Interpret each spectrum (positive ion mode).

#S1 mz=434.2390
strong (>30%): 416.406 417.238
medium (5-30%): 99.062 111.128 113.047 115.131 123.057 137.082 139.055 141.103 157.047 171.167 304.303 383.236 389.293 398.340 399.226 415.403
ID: Ion formula probably C20H36NO9+. A better scan would help confirm this. Observed at 4.9 min.

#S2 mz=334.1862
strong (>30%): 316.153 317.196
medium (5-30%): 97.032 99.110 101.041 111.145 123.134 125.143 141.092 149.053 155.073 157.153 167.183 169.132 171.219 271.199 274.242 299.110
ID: The ion is C15H28NO7+. A better scan would help confirm this. Some main peaks are unassigned, so the spectrum may be mixed. Observed at 4.6 min.

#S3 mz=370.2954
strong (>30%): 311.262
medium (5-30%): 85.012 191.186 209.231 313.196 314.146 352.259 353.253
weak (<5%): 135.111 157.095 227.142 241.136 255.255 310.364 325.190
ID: Ion formula probably C21H40NO4+. A better scan would help confirm this. Observed at 5.0 min.

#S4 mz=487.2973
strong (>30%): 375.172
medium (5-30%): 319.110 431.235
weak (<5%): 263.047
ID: [M+H]+ of C29H43O4P; best candidate, uncertain: CC(C)(C)c1cc2c(c(C(C)(C)C)c1)OP(=O)(O)Oc1c(cc(C(C)(C)C)cc1C(C)(C)C)C2. Observed at 5.6 min.
Annotated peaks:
319.110: C17H20O4P+
375.172: C21H28O4P+
431.235: C25H36O4P+ loss of C4H8
Ranked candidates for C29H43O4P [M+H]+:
CC(C)(C)c1cc2c(c(C(C)(C)C)c1)OP(=O)(O)Oc1c(cc(C(C)(C)C)cc1C(C)(C)C)C2 0.54
CC(C)(C)c1ccc2c(C(C)(C)C)c1Cc1c(C(C)(C)C)ccc(c1C(C)(C)C)OP(=O)(O)O2 0.04
COP1(=O)Oc2c(cc(C(C)(C)C)cc2C(C)(C)C)-c2cc(C(C)(C)C)cc(C(C)(C)C)c2O1 0.04
CC(C)(C)c1cc2c(c(C(C)(C)C)c1)Cc1c(cc(C(C)(C)C)cc1C(C)(C)C)OP(=O)(O)O2 0.04
not listed 0.34

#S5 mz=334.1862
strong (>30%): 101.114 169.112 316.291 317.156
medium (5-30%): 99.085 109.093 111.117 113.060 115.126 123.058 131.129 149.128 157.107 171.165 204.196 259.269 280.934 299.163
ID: The ion is C15H28NO7+. A better scan would help confirm this. Observed at 5.1 min.

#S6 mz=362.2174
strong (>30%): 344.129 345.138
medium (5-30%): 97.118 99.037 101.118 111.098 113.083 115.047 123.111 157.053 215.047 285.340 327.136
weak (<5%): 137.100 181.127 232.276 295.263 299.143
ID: The ion is C17H32NO7+. A better scan would help confirm this. Observed at 4.9 min.

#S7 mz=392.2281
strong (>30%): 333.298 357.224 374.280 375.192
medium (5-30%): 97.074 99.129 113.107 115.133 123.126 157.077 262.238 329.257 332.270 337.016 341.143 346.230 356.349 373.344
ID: Ion formula probably C18H34NO8+. A better scan would help confirm this. Observed at 5.3 min.

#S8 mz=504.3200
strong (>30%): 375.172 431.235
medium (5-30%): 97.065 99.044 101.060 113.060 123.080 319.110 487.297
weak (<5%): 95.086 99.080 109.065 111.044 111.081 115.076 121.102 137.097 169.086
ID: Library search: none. Tentative formulas, best first: C31H42N3O3+ 0.32. By mass alone: 123.080 C8H11O+, 101.060 C5H9O2+. Observed at 5.2 min.

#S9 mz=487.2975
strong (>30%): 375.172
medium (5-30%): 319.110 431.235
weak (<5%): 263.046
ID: [M+H]+ of C29H43O4P; best candidate, uncertain: CC(C)(C)c1cc2c(c(C(C)(C)C)c1)OP(=O)(O)Oc1c(cc(C(C)(C)C)cc1C(C)(C)C)C2. Observed at 6.0 min.
Annotated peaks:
319.110: C17H20O4P+
375.172: C21H28O4P+
431.235: C25H36O4P+ loss of C4H8
Ranked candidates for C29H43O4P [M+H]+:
CC(C)(C)c1cc2c(c(C(C)(C)C)c1)OP(=O)(O)Oc1c(cc(C(C)(C)C)cc1C(C)(C)C)C2 0.54
CC(C)(C)c1ccc2c(C(C)(C)C)c1Cc1c(C(C)(C)C)ccc(c1C(C)(C)C)OP(=O)(O)O2 0.04
COP1(=O)Oc2c(cc(C(C)(C)C)cc2C(C)(C)C)-c2cc(C(C)(C)C)cc(C(C)(C)C)c2O1 0.04
CC(C)(C)c1cc2c(c(C(C)(C)C)c1)Cc1c(cc(C(C)(C)C)cc1C(C)(C)C)OP(=O)(O)O2 0.04
not listed 0.34

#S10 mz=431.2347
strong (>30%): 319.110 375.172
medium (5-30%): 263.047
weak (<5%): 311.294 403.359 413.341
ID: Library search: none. Tentative formulas, best first: C25H36O4P+ 0.19. Neutral losses: C4H8 to 375.172. Observed at 6.1 min.

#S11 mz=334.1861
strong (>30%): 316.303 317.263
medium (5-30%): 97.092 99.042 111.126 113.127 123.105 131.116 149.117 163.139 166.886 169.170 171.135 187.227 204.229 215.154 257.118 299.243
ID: The ion is C15H28NO7+. A better scan would help confirm this. Some main peaks are unassigned, so the spectrum may be mixed. Observed at 5.6 min.

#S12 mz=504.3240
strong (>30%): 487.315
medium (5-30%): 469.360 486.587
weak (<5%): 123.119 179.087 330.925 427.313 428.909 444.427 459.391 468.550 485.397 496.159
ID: Ion formula probably C29H47NO4P+. A better scan would help confirm this. Some main peaks are unassigned, so the spectrum may be mixed. Observed at 6.2 min.

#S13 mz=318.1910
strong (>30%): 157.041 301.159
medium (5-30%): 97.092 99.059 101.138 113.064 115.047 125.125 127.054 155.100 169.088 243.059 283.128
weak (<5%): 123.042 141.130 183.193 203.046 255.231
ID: The ion is C15H28NO6+. A better scan would help confirm this. Some main peaks are unassigned, so the spectrum may be mixed. Observed at 4.8 min.

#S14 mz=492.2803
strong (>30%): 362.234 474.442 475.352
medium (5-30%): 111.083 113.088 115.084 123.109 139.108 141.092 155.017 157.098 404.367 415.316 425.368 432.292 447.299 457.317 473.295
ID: The ion is C23H42NO10+. A better scan would help confirm this. Observed at 4.9 min.

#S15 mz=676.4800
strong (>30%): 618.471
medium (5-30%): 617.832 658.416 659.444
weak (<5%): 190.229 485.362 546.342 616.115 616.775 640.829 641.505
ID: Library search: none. Tentative formulas, best first: C39H66NO8+ 0.14. Observed at 5.9 min.

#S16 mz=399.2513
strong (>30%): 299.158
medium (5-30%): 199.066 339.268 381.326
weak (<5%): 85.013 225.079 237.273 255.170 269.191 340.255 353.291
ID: Ion formula probably C18H40O7P+. A better scan would help confirm this. Observed at 6.3 min.

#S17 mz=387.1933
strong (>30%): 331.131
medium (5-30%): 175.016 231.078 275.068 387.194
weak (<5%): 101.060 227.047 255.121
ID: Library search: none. Tentative formulas, best first: C19H32O6P+ 0.41. Neutral losses: C4H8 to 331.131. Observed at 4.7 min.

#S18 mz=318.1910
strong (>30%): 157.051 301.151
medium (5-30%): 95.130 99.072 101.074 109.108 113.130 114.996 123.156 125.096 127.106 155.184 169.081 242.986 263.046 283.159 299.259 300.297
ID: The ion is C15H28NO6+. A better scan would help confirm this. Observed at 5.5 min.

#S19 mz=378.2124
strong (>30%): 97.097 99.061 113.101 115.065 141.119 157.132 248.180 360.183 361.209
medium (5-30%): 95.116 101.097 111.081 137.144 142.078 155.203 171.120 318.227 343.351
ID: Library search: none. No confident formula. By mass alone: 111.081 C7H11O+, 101.097 C6H13O+. Observed at 5.2 min.

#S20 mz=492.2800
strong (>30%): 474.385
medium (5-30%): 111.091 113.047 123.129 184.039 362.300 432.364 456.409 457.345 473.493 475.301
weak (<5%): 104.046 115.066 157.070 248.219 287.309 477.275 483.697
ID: The ion is C23H42NO10+. A better scan would help confirm this. Observed at 5.7 min.

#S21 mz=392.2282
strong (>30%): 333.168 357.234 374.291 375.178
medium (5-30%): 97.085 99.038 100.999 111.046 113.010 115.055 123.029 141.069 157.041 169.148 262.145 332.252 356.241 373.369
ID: Ion formula probably C18H34NO8+. A better scan would help confirm this. Observed at 4.9 min.

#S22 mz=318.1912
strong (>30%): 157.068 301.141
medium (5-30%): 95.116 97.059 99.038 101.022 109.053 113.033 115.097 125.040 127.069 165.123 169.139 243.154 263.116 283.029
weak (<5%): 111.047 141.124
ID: The ion is C15H28NO6+. A better scan would help confirm this. Some main peaks are unassigned, so the spectrum may be mixed. Observed at 5.2 min.

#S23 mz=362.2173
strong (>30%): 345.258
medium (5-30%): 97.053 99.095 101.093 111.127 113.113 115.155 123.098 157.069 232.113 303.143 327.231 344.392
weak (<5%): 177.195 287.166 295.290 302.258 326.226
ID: The ion is C17H32NO7+. A better scan would help confirm this. Some main peaks are unassigned, so the spectrum may be mixed. Observed at 5.5 min.

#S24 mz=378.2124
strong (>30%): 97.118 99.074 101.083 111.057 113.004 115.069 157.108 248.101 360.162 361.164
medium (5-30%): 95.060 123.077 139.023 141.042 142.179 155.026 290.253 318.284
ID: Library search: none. No confident formula. By mass alone: 157.108 C6H13N4O+, 95.060 C5H7N2+. Observed at 4.9 min.

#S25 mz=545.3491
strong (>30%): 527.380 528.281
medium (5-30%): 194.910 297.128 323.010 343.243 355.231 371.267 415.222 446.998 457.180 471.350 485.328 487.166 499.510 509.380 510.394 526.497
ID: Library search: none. No confident formula. Neutral losses: C2H4O2 to 485.328, C2H2O3 to 471.350. Observed at 5.1 min.

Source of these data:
Species: Homo sapiens
Instrument: LTQ Velos ETD
Material: blood plasma
Clinical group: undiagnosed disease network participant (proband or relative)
Method: LC-MS/MS lipidomics, positive mode
Data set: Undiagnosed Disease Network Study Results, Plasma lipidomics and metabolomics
